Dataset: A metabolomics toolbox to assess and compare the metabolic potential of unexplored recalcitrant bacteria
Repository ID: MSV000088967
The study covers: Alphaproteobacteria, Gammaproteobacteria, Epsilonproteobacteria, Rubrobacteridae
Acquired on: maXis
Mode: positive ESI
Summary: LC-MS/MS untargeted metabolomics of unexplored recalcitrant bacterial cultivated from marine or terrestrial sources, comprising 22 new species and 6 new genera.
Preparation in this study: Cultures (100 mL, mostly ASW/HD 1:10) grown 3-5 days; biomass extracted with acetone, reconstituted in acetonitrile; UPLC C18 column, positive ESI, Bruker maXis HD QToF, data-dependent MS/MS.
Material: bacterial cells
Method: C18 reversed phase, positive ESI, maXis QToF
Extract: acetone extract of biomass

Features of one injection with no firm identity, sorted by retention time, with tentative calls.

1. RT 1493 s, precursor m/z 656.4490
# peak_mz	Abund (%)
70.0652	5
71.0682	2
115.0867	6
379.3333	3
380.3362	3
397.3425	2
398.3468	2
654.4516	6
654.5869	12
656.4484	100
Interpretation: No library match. No confident formula. Fragments with one fitting formula: 115.0867 C5H11N2O+, 70.0652 C4H8N+.

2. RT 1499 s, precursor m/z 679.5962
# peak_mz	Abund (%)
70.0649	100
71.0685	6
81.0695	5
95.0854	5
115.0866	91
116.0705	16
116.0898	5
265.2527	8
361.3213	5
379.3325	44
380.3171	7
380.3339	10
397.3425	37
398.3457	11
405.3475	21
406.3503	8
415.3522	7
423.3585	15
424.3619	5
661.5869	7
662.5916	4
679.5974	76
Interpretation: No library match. Candidate ion formulas, none certain: C41H79N2O5+ 0.19. Fragments with one fitting formula: 116.0705 C5H10NO2+, 115.0866 C5H11N2O+, 95.0854 C7H11+, 81.0695 C6H9+, 70.0649 C4H8N+.

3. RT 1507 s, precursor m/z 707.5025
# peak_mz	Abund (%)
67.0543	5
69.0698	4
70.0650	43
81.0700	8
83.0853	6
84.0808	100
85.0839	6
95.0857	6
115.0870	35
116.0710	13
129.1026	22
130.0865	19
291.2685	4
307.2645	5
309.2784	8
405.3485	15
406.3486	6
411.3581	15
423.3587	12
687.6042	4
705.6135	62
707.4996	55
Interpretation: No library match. No confident formula. Fragments with one fitting formula: 129.1026 C6H13N2O+, 116.0710 C5H10NO2+, 115.0870 C5H11N2O+, 95.0857 C7H11+, 84.0808 C5H10N+, 83.0853 C6H11+, 81.0700 C6H9+, 70.0650 C4H8N+, 67.0543 C5H7+.

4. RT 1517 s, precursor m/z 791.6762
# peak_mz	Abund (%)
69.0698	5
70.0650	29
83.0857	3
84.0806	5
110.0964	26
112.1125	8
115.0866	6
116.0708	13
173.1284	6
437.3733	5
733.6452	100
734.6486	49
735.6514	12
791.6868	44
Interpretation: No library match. No confident formula. Fragments with one fitting formula: 116.0708 C5H10NO2+, 115.0866 C5H11N2O+, 112.1125 C7H14N+, 110.0964 C7H12N+, 70.0650 C4H8N+.

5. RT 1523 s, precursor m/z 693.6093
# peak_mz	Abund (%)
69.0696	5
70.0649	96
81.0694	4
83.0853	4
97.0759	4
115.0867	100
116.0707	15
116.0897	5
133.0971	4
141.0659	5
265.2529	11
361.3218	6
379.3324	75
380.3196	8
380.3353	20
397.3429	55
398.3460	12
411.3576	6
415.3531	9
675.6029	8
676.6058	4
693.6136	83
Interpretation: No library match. No confident formula. Fragments with one fitting formula: 141.0659 C6H9N2O2+, 116.0707 C5H10NO2+, 115.0867 C5H11N2O+, 70.0649 C4H8N+.

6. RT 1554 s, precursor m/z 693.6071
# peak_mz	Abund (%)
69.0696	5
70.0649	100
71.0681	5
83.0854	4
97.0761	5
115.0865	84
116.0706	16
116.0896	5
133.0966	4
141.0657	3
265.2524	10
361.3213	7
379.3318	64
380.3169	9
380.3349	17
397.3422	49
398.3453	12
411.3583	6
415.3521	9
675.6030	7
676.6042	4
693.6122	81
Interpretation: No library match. No confident formula. Fragments with one fitting formula: 116.0706 C5H10NO2+, 115.0865 C5H11N2O+, 97.0761 C5H9N2+, 70.0649 C4H8N+, 69.0696 C5H9+.

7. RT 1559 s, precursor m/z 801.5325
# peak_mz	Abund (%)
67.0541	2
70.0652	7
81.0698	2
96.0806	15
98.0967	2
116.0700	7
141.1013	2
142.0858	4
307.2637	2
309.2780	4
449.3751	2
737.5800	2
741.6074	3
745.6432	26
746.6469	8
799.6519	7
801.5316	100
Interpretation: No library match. No confident formula. Fragments with one fitting formula: 116.0700 C5H10NO2+, 98.0967 C6H12N+, 96.0806 C6H10N+, 81.0698 C6H9+, 70.0652 C4H8N+, 67.0541 C5H7+.

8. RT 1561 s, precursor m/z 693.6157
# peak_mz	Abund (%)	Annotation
69.0699	4
70.0649	100	C4H8N+
71.0682	5
83.0854	5	C6H11+
97.0765	5	C5H9N2+
115.0867	89	C5H11N2O+
116.0708	17	C5H10NO2+
116.0898	5
133.0975	4
265.2529	13	C18H33O+
361.3217	8	C23H41N2O+
379.3326	78	C23H43N2O2+
380.3180	12	C23H42NO3+
380.3349	19
397.3433	53	C23H45N2O3+
398.3463	15
411.3585	7	C24H47N2O3+
415.3535	8	C23H47N2O4+
657.9566	4
675.6028	9	C42H79N2O4+
676.6068	4
693.6136	96	C42H81N2O5+ precursor
Interpretation: C42H81N2O5+; most likely C42H80N2O5 as [M+H]+. No structure assigned. Likely class: Carboxylic acids and derivatives. Confidence 0.97.
Chance of each structure for C42H80N2O5 [M+H]+: CCCCCCCCCCCCCCCC(CC(=O)NC(CCCN)C(=O)O)OC(=O)CCCCCCCCCC1CC1CCCCCC (0.30); CCCCCCCCCC=CCCCCCCCC(=O)OC(CCCCCCCCC)CCCCCCCC(=O)NC(CCCN)C(=O)O (0.06); CCCCCCCCC=CCCCCCCCCC(=O)OC(CCCCCCCCCCCCCCC)CC(=O)NC(CCCN)C(=O)O (in silico) (0.03); something else (0.61)

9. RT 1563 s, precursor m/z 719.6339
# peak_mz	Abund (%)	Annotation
67.0540	5	C5H7+
69.0695	4
70.0650	100	C4H8N+
71.0686	3
81.0698	7	C6H9+
95.0856	6	C7H11+
97.0760	4	C5H9N2+
115.0866	84	C5H11N2O+
116.0708	16	C5H10NO2+
116.0900	4
291.2687	11	C20H35O+
387.3367	6	C25H43N2O+
405.3482	65	C25H45N2O2+
406.3506	19
411.3582	7	C24H47N2O3+
423.3586	47	C25H47N2O3+
424.3619	13
441.3689	8	C25H49N2O4+
701.6187	8	C44H81N2O4+
702.6221	4
717.6017	4
719.6293	96	C44H83N2O5+ precursor
Interpretation: C44H83N2O5+; most likely C44H82N2O5 as [M+H]+. No structure assigned. Likely class: Carboxylic acids and derivatives. Confidence 0.96.
Chance of each structure for C44H82N2O5 [M+H]+: CCCCCCCCC=CC(CCCCCCCCC(=O)NC(CCCN)C(=O)O)OC(=O)CCCCCCCC=CCCCCCCCCC (0.13); CCCCCCCCC=CCCCCCCCC(CC(=O)NC(CCCN)C(=O)O)OC(=O)CCCCCCCC=CCCCCCCCCC (in silico) (0.06); something else (0.81)

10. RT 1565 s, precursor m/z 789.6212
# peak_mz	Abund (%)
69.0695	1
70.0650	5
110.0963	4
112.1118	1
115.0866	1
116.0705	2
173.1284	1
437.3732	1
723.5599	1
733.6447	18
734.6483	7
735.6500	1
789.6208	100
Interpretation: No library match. No confident formula. Fragments with one fitting formula: 116.0705 C5H10NO2+, 112.1118 C7H14N+, 110.0963 C7H12N+, 70.0650 C4H8N+.

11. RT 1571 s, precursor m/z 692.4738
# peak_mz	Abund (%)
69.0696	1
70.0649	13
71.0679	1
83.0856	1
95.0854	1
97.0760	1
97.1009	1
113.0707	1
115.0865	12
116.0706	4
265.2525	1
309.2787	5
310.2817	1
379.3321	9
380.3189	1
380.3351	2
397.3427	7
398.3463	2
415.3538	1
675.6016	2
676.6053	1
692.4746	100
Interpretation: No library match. No confident formula. Fragments with one fitting formula: 116.0706 C5H10NO2+, 115.0865 C5H11N2O+, 97.0760 C5H9N2+, 95.0854 C7H11+, 83.0856 C6H11+, 70.0649 C4H8N+, 69.0696 C5H9+.

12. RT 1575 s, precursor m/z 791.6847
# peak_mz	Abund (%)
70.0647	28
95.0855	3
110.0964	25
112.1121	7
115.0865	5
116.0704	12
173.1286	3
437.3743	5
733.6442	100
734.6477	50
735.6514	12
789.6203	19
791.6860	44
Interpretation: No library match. No confident formula. Fragments with one fitting formula: 116.0704 C5H10NO2+, 112.1121 C7H14N+, 110.0964 C7H12N+, 70.0647 C4H8N+.

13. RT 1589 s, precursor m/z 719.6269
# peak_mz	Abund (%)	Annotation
67.0540	4	C5H7+
70.0650	88	C4H8N+
71.0683	4
81.0698	5	C6H9+
95.0857	6	C7H11+
97.0760	4	C5H9N2+
115.0867	75	C5H11N2O+
116.0705	15	C5H10NO2+
116.0898	5
141.0664	5	C6H9N2O2+
291.2690	11	C20H35O+
387.3372	5	C25H43N2O+
405.3480	68	C25H45N2O2+
406.3506	18
411.3590	7	C24H47N2O3+
423.3585	49	C25H47N2O3+
424.3620	14
441.3695	8	C25H49N2O4+
701.6169	6	C44H81N2O4+
702.6209	4
717.6022	5
719.6297	100	C44H83N2O5+ precursor
Interpretation: C44H83N2O5+; most likely C44H82N2O5 as [M+H]+. No structure assigned. Likely class: Carboxylic acids and derivatives. Confidence 0.96.
Chance of each structure for C44H82N2O5 [M+H]+: CCCCCCCCC=CC(CCCCCCCCC(=O)NC(CCCN)C(=O)O)OC(=O)CCCCCCCC=CCCCCCCCCC (0.13); CCCCCCCCC=CCCCCCCCC(CC(=O)NC(CCCN)C(=O)O)OC(=O)CCCCCCCC=CCCCCCCCCC (in silico) (0.06); something else (0.81)

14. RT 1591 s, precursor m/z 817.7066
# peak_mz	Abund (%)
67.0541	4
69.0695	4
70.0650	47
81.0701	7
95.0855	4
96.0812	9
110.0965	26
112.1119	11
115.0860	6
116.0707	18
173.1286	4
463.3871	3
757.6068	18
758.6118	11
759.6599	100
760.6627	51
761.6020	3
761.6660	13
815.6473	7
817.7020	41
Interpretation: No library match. No confident formula. Fragments with one fitting formula: 116.0707 C5H10NO2+, 115.0860 C5H11N2O+, 112.1119 C7H14N+, 110.0965 C7H12N+, 96.0812 C6H10N+, 81.0701 C6H9+, 70.0650 C4H8N+.

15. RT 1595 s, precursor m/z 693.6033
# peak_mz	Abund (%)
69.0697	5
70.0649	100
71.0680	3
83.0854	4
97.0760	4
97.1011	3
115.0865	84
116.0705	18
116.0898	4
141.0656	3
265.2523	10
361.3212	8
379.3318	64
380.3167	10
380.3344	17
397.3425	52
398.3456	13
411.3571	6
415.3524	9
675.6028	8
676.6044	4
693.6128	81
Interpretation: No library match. No confident formula. Fragments with one fitting formula: 116.0705 C5H10NO2+, 115.0865 C5H11N2O+, 70.0649 C4H8N+, 69.0697 C5H9+.

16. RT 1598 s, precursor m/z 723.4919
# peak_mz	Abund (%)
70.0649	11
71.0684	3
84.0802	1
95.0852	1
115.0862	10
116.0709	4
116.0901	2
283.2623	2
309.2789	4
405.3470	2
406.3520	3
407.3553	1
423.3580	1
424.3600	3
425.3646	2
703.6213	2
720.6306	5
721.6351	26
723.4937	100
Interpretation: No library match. No confident formula. Fragments with one fitting formula: 116.0709 C5H10NO2+, 115.0862 C5H11N2O+, 95.0852 C7H11+, 84.0802 C5H10N+, 70.0649 C4H8N+.

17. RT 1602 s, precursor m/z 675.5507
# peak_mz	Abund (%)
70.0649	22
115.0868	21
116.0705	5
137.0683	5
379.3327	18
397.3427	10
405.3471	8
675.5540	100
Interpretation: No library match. No confident formula. Fragments with one fitting formula: 116.0705 C5H10NO2+, 115.0868 C5H11N2O+, 70.0649 C4H8N+.

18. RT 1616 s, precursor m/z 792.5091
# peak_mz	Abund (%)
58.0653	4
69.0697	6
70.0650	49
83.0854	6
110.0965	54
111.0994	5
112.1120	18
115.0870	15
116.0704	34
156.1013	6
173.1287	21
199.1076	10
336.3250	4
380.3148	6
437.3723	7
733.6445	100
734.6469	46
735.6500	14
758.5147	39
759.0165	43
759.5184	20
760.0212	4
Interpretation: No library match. No confident formula. Fragments with one fitting formula: 116.0704 C5H10NO2+, 115.0870 C5H11N2O+, 112.1120 C7H14N+, 110.0965 C7H12N+, 83.0854 C6H11+, 70.0650 C4H8N+, 69.0697 C5H9+.

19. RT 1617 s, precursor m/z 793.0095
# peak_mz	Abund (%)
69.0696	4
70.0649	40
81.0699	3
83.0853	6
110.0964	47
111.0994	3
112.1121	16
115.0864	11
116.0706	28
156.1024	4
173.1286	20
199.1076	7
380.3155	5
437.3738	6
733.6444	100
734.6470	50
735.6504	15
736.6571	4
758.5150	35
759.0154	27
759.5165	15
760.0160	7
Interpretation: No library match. No confident formula. Fragments with one fitting formula: 116.0706 C5H10NO2+, 115.0864 C5H11N2O+, 112.1121 C7H14N+, 110.0964 C7H12N+, 83.0853 C6H11+, 70.0649 C4H8N+.

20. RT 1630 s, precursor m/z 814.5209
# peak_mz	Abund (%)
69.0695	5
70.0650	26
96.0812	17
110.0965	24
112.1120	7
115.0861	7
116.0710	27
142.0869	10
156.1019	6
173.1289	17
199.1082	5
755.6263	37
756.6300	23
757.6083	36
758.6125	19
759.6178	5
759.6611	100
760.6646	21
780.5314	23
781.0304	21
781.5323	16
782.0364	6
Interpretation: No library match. No confident formula. Losses from the precursor: H2S to 780.5314. Fragments with one fitting formula: 142.0869 C7H12NO2+, 116.0710 C5H10NO2+, 115.0861 C5H11N2O+, 112.1120 C7H14N+, 110.0965 C7H12N+, 96.0812 C6H10N+, 70.0650 C4H8N+, 69.0695 C5H9+.

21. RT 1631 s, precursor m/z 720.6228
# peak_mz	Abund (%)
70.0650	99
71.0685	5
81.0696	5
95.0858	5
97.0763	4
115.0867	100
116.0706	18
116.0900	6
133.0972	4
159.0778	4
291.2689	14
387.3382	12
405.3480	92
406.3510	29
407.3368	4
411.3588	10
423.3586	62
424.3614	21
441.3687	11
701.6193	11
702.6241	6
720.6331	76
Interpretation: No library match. No confident formula. Fragments with one fitting formula: 116.0706 C5H10NO2+, 115.0867 C5H11N2O+, 81.0696 C6H9+, 70.0650 C4H8N+.

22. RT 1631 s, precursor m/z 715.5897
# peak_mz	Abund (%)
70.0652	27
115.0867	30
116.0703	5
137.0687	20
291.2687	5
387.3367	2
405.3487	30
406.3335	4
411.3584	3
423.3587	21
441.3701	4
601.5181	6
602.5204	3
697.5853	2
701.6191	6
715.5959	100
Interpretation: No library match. No confident formula. Fragments with one fitting formula: 116.0703 C5H10NO2+, 115.0867 C5H11N2O+, 70.0652 C4H8N+.
